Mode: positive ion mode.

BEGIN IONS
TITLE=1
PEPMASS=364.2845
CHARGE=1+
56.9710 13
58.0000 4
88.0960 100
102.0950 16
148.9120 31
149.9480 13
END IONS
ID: Tentative composition C22H38NO3+. A better scan would help confirm this. Much of the strong signal is not assigned to this ion. RT 3247 s.

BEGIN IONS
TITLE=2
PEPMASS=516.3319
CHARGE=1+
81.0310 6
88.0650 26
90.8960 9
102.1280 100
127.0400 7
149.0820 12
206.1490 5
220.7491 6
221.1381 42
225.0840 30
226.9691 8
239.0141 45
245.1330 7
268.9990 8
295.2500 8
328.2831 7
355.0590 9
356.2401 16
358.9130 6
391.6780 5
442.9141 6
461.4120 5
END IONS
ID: Formula: undetermined. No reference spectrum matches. RT 3247 s.

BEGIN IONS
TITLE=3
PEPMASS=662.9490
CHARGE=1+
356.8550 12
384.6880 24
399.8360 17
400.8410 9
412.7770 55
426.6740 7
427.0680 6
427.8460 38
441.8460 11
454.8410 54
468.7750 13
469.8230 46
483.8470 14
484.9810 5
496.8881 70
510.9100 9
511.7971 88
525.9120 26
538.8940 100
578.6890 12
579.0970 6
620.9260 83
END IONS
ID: Reads as inorganic or metal-containing ion. RT 3248 s.

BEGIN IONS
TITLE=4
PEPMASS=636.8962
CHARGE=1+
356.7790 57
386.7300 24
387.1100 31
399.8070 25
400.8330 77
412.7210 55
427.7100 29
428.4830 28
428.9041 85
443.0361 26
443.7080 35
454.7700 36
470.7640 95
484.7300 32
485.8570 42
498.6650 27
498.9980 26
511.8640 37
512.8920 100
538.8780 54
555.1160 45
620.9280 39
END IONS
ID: Reads as inorganic or metal-containing ion. RT 3248 s.

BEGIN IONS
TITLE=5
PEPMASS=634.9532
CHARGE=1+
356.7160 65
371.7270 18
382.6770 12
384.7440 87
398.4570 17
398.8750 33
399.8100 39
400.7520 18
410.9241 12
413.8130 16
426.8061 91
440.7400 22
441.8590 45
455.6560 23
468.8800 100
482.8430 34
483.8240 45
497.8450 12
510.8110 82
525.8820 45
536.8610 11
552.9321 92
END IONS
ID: Reads as inorganic or metal-containing ion. RT 3248 s.

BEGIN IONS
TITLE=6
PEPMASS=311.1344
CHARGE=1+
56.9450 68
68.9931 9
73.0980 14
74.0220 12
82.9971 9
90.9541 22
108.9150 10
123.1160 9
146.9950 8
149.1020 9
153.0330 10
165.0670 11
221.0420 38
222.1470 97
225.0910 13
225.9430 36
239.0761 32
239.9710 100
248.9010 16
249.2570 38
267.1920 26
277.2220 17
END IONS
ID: Reads as siloxane background ion. A better scan would help confirm this. RT 3248 s.

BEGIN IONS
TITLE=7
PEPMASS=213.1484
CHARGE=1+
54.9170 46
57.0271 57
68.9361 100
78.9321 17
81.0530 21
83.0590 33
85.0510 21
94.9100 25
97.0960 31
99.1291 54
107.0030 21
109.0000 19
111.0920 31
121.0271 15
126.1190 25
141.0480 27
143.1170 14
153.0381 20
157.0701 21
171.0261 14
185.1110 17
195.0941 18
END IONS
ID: Tentative composition C12H21O3+. A better scan would help confirm this. Much of the strong signal is not assigned to this ion. RT 3248 s.

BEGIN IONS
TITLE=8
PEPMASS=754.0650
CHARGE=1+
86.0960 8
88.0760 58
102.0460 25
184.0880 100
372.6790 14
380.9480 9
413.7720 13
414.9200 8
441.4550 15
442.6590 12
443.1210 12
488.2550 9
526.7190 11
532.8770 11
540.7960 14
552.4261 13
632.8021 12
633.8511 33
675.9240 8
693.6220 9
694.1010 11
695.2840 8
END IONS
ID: Formula: undetermined. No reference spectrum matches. RT 3248 s.

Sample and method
Organism or sample type: Homo sapiens
MS platform: Orbitrap Eclipse
Sample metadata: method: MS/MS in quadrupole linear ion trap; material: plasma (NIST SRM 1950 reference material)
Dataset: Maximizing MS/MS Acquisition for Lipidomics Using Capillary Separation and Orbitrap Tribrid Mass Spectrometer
